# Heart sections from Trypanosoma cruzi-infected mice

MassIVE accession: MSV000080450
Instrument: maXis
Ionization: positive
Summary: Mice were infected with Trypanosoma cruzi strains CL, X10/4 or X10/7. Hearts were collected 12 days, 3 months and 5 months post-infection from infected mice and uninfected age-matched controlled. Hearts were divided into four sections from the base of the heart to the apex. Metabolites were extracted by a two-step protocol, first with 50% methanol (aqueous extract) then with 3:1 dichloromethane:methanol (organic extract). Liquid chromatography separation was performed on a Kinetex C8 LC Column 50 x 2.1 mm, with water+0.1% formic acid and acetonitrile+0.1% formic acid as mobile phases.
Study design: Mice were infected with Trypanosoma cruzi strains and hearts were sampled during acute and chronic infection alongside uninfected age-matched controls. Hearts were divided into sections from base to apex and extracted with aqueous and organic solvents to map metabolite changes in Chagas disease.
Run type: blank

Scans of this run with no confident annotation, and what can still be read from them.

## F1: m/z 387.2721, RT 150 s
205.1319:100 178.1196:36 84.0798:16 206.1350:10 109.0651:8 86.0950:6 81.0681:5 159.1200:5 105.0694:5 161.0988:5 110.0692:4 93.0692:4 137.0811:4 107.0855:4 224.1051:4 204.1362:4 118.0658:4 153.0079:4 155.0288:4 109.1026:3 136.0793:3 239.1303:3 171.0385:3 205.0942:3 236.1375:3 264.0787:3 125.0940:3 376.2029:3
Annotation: The ion is C20H36N4NaO2+. This scan alone may not settle the call. (p = 0.95).
Assigned peaks: 84.0798 C5H10N+; 86.0950 C5H12N+; 93.0692 C7H9+; 105.0694 C8H9+; 107.0855 C8H11+; 109.0651 C7H9O+; 110.0692 C3H9N3Na+; 137.0811 C6H9N4+; 178.1196 C9H17NNaO+; 205.1319 C12H17N2O+

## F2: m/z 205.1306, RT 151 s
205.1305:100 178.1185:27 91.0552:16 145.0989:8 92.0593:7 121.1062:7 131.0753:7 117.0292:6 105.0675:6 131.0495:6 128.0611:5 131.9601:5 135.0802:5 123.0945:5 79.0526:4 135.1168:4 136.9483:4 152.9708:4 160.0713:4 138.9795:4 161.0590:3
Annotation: Best ion formula, uncertain: C10H18N2NaO+. The call may need more than this one scan. (p = 0.60).
Assigned peaks: 117.0292 C6H6NaO+ (C4H12N2 lost); 135.0802 C9H11O+ (CH7N2Na lost); 135.1168 C10H15+ (H3N2NaO lost); 160.0713 C8H11NNaO+ (C2H7N lost); 178.1185 C9H17NNaO+ (HCN lost); 205.1305 C10H18N2NaO+ precursor

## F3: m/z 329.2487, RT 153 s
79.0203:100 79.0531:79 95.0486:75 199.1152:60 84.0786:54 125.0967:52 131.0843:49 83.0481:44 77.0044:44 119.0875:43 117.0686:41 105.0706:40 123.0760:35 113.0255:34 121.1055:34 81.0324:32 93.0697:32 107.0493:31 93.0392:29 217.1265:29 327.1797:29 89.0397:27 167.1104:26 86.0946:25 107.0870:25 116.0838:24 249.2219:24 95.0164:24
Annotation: Fragments with one fitting formula: 125.0967 C8H13O+, 105.0706 C8H9+, 93.0697 C7H9+, 86.0946 C5H12N+.
